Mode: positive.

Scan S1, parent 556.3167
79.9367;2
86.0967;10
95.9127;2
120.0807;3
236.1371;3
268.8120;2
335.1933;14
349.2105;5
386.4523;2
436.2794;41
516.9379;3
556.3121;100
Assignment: Low-mass fragments fit 120.0807 C8H10N+, 86.0967 C5H12N+. Often a marker: 86.0967 (leucine or isoleucine immonium); isomers are possible. Retention 206 s.

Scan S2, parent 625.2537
86.0964;69 (C5H12N+)
108.1086;4
120.0810;5 (C8H10N+)
121.0647;26 (C8H9O+)
143.1179;10 (C7H15N2O+)
171.1128;16 (C8H15N2O2+)
183.1491;100 (C10H19N2O+)
200.0748;4
201.0549;42 (C12H9O3+)
211.1441;85 (C11H19N2O2+)
245.1857;19 (C12H25N2O3+)
265.0844;7 (C17H13O3+)
282.0883;8
284.1966;6
297.1126;8 (C18H17O4+)
323.0914;19 (C19H15O5+)
342.2394;99
404.3128;4
455.3222;8
460.1721;20 (C34H22NO+ loss of C2H15NO7)
488.1707;31 (C28H26NO7+ loss of C8H11NO)
Assignment: Best ion formula, uncertain: C36H37N2O8+. Confidence 0.51. Retention 207 s.
Ranked candidates for C36H36N2O8 [M+H]+: Grossamide or its isomer, COc1cc(C2Oc3c(OC)cc(C=CC(=O)NCCc4ccc(O)cc4)cc3C2C(=O)NCCc2ccc(O)cc2)ccc1O (0.21); Cannabisin D, COc1cc(C2c3cc(O)c(OC)cc3C=C(C(=O)NCCc3ccc(O)cc3)C2C(=O)NCCc2ccc(O)cc2)ccc1O (0.06); COc1cc(C=C(C(=O)NCCc2ccc(O)cc2)C(=Cc2ccc(O)c(OC)c2)C(=O)NCCc2ccc(O)cc2)ccc1O (0.05); other (0.68)

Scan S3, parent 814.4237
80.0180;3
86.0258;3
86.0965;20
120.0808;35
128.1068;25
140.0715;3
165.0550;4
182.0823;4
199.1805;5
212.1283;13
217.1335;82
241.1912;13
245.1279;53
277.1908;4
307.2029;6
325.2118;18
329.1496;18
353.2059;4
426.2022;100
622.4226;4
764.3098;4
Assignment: Low-mass fragments fit 120.0808 C8H10N+, 86.0965 C5H12N+. Often a marker: 120.0808 (phenylalanine immonium), 86.0965 (leucine or isoleucine immonium); isomers are possible. Retention 208 s.

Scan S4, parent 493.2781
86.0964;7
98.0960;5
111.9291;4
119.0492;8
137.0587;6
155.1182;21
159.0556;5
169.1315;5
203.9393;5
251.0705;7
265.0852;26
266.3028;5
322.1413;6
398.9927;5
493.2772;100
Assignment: Low-mass fragments fit 155.1182 C8H15N2O+, 98.0960 C6H12N+, 86.0964 C5H12N+. Often a marker: 86.0964 (leucine or isoleucine immonium); isomers are possible. Retention 209 s.

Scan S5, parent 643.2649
86.0966;7 (C5H12N+)
91.0542;4
93.0696;4 (C7H9+)
119.0493;4
121.0648;65 (C8H9O+)
130.0494;3
133.0282;33 (C8H5O2+)
136.0762;4 (C8H10NO+)
137.0598;4
145.0285;15 (C9H5O2+)
149.0599;19 (C9H9O2+)
150.0676;4
164.0705;15 (C9H10NO2+)
165.0546;12 (C9H9O3+)
175.0390;25 (C10H7O3+)
177.0548;74 (C10H9O3+)
192.0659;5 (C10H10NO3+)
201.0547;62 (C12H9O3+)
244.1289;27
259.1808;7 (C16H23N2O+)
265.0866;4 (C17H13O3+)
272.1278;5 (C16H18NO3+)
293.0816;4
307.0945;4
312.1226;12 (C18H18NO4+)
325.1072;57 (C19H17O5+)
462.1906;100 (C27H28NO6+ loss of C9H11NO3)
488.1686;6 (C28H26NO7+ loss of C8H13NO2)
Assignment: Tentatively Cannabisin E, COc1cc(C(O)C(Oc2ccc(C=CC(=O)NCCc3ccc(O)cc3)cc2OC)C(=O)NCCc2ccc(O)cc2)ccc1O (C36H38N2O9, [M+H]+). Confidence 0.59. Retention 210 s.
Ranked candidates for C36H38N2O9 [M+H]+: Cannabisin E, COc1cc(C(O)C(Oc2ccc(C=CC(=O)NCCc3ccc(O)cc3)cc2OC)C(=O)NCCc2ccc(O)cc2)ccc1O (0.59); COc1cc(C=CC(=O)NCCc2ccc(O)cc2)cc(OC(C(=O)NCCc2ccc(O)cc2)C(O)c2ccc(O)c(OC)c2)c1 (0.11); other (0.30)

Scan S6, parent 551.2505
86.0964;5 (C5H12N+)
96.0808;3
97.0648;14 (C6H9O+)
120.0806;3
124.0757;14 (C7H10NO+)
138.0548;2
148.1119;5 (C10H14N+)
165.1386;8 (C10H17N2+)
166.0497;3 (C8H8NO3+)
166.1226;51 (C10H16NO+)
193.0609;6 (C9H9N2O3+)
193.1334;71 (C11H17N2O+)
194.1178;12 (C11H16NO2+)
215.1184;10 (C13H15N2O+)
221.1286;3
243.1121;6 (C14H15N2O2+)
261.1214;6
263.1380;7 (C14H19N2O3+)
275.1387;6 (C15H19N2O3+)
358.2142;5
359.1969;8 (C20H27N2O4+ loss of C9H8N2O3)
386.2075;20 (C21H28N3O4+ loss of C8H7NO3)
404.1806;3
414.2021;2
551.2492;100 (C29H35N4O7+ (precursor))
Assignment: Best ion formula, uncertain: C29H35N4O7+. Confidence 0.51. Retention 212 s.

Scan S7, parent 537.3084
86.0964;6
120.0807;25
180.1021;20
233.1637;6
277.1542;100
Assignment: Low-mass fragments fit 120.0807 C8H10N+, 86.0964 C5H12N+. Often a marker: 120.0807 (phenylalanine immonium); isomers are possible. Retention 213 s.

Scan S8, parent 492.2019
86.0965;10 (C5H12N+)
121.0650;24 (C8H9O+)
137.0596;46 (C8H9O2+)
183.1236;5
201.0544;42 (C12H9O3+)
241.8570;5
249.0901;7 (C17H13O2+)
263.3033;5
265.0863;9 (C17H13O3+)
277.0852;18 (C18H13O3+)
279.1387;5 (C19H19O2+)
290.0568;9
293.0815;21 (C18H13O4+ loss of C10H17NO3)
305.0792;45 (C19H13O4+ loss of C9H17NO3)
307.0959;47 (C19H15O4+ loss of C9H15NO3)
325.1072;100 (C19H17O5+ loss of C9H13NO2)
337.1068;59 (C20H17O5+ loss of C8H13NO2)
364.1103;5
438.6664;6
462.1900;38 (C27H28NO6+ loss of CH2O)
492.1985;20 (C28H30NO7+ (precursor))
Assignment: Tentatively COc1cc(C2Oc3c(OC)cc(C=CC(=O)NCCc4ccc(O)cc4)cc3C2CO)ccc1O (C28H29NO7, [M+H]+). Class: 2-arylbenzofuran flavonoids. Confidence 0.55. Retention 214 s.
Ranked candidates for C28H29NO7 [M+H]+: COc1cc(C2Oc3c(OC)cc(C=CC(=O)NCCc4ccc(O)cc4)cc3C2CO)ccc1O (0.55); other (0.45)

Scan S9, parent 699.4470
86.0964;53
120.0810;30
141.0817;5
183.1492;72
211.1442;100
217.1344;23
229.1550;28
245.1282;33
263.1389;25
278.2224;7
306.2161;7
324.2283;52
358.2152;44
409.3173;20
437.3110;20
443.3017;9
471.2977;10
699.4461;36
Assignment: Low-mass fragments fit 120.0810 C8H10N+, 86.0964 C5H12N+. Often a marker: 120.0810 (phenylalanine immonium), 86.0964 (leucine or isoleucine immonium); isomers are possible. Retention 215 s.

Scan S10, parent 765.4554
86.0965;29 (C5H12N+)
120.0807;24 (C8H10N+)
136.0757;36 (C8H10NO+)
199.1799;11 (C11H23N2O+)
211.1445;4
217.1337;100 (C13H17N2O+)
227.1751;5 (C12H23N2O2+)
245.1279;79 (C14H17N2O2+)
249.1593;5 (C14H21N2O2+)
263.1366;5
283.1433;10 (C17H19N2O2+)
295.1645;22 (C15H23N2O4+)
311.1384;3
389.2177;3
408.1910;26 (C23H26N3O4+)
521.2722;5 (C24H37N6O7+)
539.2855;56
Assignment: Best ion formula, uncertain: C41H61N6O8+. Confidence 0.66. Retention 215 s.

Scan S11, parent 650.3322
76.0215;6 (C2H6NS+)
86.0965;6 (C5H12N+)
109.1010;13 (C8H13+)
110.0462;4
135.0953;3
151.1118;37 (C10H15O+)
155.1065;6 (C9H15O2+)
159.1149;3
162.0212;14
173.1170;21 (C9H17O3+)
179.0484;26
233.0581;7 (C8H13N2O4S+)
242.0132;4
293.2111;100 (C18H29O3+)
308.0894;24
604.1285;4
Assignment: Best ion formula, uncertain: C29H52N3O11S+. This ion alone may not settle the call. Confidence 0.50. Retention 215 s.

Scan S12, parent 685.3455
86.0965;4 (C5H12N+)
120.0808;17 (C8H10N+)
162.0916;19 (C10H12NO+)
212.1286;3
233.1652;5 (C14H21N2O+)
246.1113;3
263.1388;100 (C14H19N2O3+)
264.1227;6 (C14H18NO4+)
275.1754;12 (C16H23N2O2+)
282.1332;3
303.1700;6 (C17H23N2O3+)
311.1761;4
359.1963;6 (C20H27N2O4+)
Assignment: Best ion formula, uncertain: C35H49N4O10+. Confidence 0.89. Retention 217 s.

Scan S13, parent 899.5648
86.0965;37 (C5H12N+)
157.0971;6 (C7H13N2O2+)
165.0326;5
178.7822;5
183.1494;100 (C10H19N2O+)
185.0923;6 (C8H13N2O3+)
211.1443;62 (C11H19N2O2+)
227.1764;6 (C12H23N2O2+)
280.1661;34 (C14H22N3O3+)
298.1750;61 (C14H24N3O4+)
330.3260;6
376.2224;27
415.2410;5
458.8351;5
463.2577;10
524.3442;25
673.3889;28
829.1035;5
Assignment: Ion C46H75N8O10+, likely [M+H]+ of C46H74N8O10; structure open. Confidence 0.83. Retention 217 s.

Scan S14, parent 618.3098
76.0217;18 (C2H6NS+)
86.0965;55 (C5H12N+)
93.0695;4 (C7H9+)
95.0857;5 (C7H11+)
109.1012;50 (C8H13+)
120.0806;21 (C8H10N+)
130.0511;6
137.0959;5 (C9H13O+)
139.1117;76 (C9H15O+)
144.0112;5 (C5H6NO2S+)
151.1120;6 (C10H15O+)
155.1067;44 (C9H15O2+)
162.0218;34 (C5H8NO3S+)
165.1279;4 (C11H17O+)
173.1173;100 (C9H17O3+)
177.1272;4 (C12H17O+)
179.0486;54
199.1806;39 (C11H23N2O+)
211.1329;5 (C12H19O3+)
227.1755;36 (C12H23N2O2+)
233.0580;15 (C8H13N2O4S+)
233.1641;6 (C14H21N2O+)
261.1590;6 (C15H21N2O2+)
293.2104;36 (C18H29O3+)
308.0911;40
340.2588;14 (C18H34N3O3+)
374.2427;5 (C21H32N3O3+)
447.3437;5
Assignment: Ion C28H48N3O10S+, likely [M+H]+ of C28H47N3O10S; structure open. Confidence 0.82. Retention 220 s.
Ranked candidates for C28H47N3O10S [M+H]+: CCCCCC(O)C(C=CC(=O)CCCCCCCC(=O)O)SCC(NC(=O)CCC(N)C(=O)O)C(=O)NCC(=O)O (in silico) (0.14); other (0.86)

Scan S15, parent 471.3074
81.0698;4 (C6H9+)
83.0852;2 (C6H11+)
84.0447;3 (C4H6NO+)
85.0650;2 (C5H9O+)
86.0964;13 (C5H12N+)
123.1168;13 (C9H15+)
130.1410;2
145.0494;3 (C6H9O4+)
162.0757;10 (C6H12NO4+)
165.9557;3
202.1072;28 (C9H16NO4+)
227.2866;3
245.1290;4 (C14H17N2O2+)
289.2274;3 (C18H29N2O+ loss of C6H14O6)
302.1954;4 (C15H28NO5+ loss of C9H15NO2)
324.2167;14 (C18H30NO4+ loss of C6H13NO3)
331.1846;4 (C15H27N2O6+ loss of C9H16O)
357.7295;3
371.2183;43 (C18H31N2O6+ loss of C6H12O)
471.3072;100 (C24H43N2O7+ (precursor))
Assignment: Best ion formula, uncertain: C24H43N2O7+. Confidence 0.78. Retention 220 s.

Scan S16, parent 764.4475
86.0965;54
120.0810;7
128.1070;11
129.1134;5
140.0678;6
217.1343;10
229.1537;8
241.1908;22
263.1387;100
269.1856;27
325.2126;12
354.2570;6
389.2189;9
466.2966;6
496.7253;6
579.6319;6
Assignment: Low-mass fragments fit 120.0810 C8H10N+, 86.0965 C5H12N+. Often a marker: 86.0965 (leucine or isoleucine immonium); isomers are possible. Retention 220 s.

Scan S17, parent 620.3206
76.0218;41 (C2H6NS+)
86.0967;10 (C5H12N+)
93.0700;7 (C7H9+)
109.1013;18 (C8H13+)
116.0166;18 (C4H6NOS+)
129.0734;5 (C7H13S+)
139.1119;33 (C9H15O+)
144.0115;28 (C5H6NO2S+)
149.1331;5 (C11H17+)
155.1070;5 (C9H15O2+)
162.0217;66 (C5H8NO3S+)
173.1181;15 (C9H17O3+)
179.0485;100
233.0599;18
277.2161;27 (C18H29O2+)
295.2273;35 (C18H31O3+)
308.0909;10
352.2314;10
353.2169;23 (C16H33O8+)
370.2429;6
447.3491;7
451.4216;4
455.2588;20
473.2678;65 (C23H41N2O6S+ loss of C5H9NO4)
491.2826;6 (C24H43O10+ loss of C4H7N3S)
545.2881;11 (C26H45N2O8S+ loss of C2H5NO2)
553.2085;5
620.3200;8 (C28H50N3O10S+ (precursor))
Assignment: Ion C28H50N3O10S+, likely [M+H]+ of C28H49N3O10S; structure open. Confidence 0.83. Retention 221 s.
Ranked candidates for C28H49N3O10S [M+H]+: CCCCCC(O)C(CC(=O)CCCCCCCCC(=O)O)SCC(NC(=O)CCC(N)C(=O)O)C(=O)NCC(=O)O (in silico) (0.11); CCCCCCC(=O)CC(SCC(NC(=O)CCC(N)C(=O)O)C(=O)NCC(=O)O)C(O)CCCCCCCC(=O)O (in silico) (0.03); other (0.86)

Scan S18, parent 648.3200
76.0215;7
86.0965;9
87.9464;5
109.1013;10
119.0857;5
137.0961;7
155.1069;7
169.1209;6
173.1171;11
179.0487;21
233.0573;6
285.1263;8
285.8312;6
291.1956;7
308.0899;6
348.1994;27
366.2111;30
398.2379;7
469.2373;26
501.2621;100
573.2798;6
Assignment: Low-mass fragments fit 155.1069 C9H15O2+, 119.0857 C9H11+, 109.1013 C8H13+, 86.0965 C5H12N+. Retention 221 s.

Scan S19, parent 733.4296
86.0965;26 (C5H12N+)
120.0807;93 (C8H10N+)
154.1593;4 (C10H20N+)
183.1490;66 (C10H19N2O+)
211.1441;87 (C11H19N2O2+)
217.1337;62 (C13H17N2O+)
245.1282;94 (C14H17N2O2+)
263.1385;88 (C14H19N2O3+)
340.2007;7
358.2123;100 (C20H28N3O3+)
443.3020;34
462.2049;4
471.2949;56
483.1880;3
674.2385;4
733.4346;29 (C40H57N6O7+ (precursor))
Assignment: Ion C40H57N6O7+, likely [M+H]+ of C40H56N6O7; structure open. Confidence 0.72. Retention 222 s.

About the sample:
Organism or sample type: Zea mays
MS platform: Q-Exactive
Study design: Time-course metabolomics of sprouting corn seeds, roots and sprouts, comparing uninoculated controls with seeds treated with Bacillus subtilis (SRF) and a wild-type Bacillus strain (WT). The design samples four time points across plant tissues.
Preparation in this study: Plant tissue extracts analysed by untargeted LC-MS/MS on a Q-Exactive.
Run details: treatment: uninoculated control; time: time point T1; material: seed
Project: Corn Time Laps II
Tags: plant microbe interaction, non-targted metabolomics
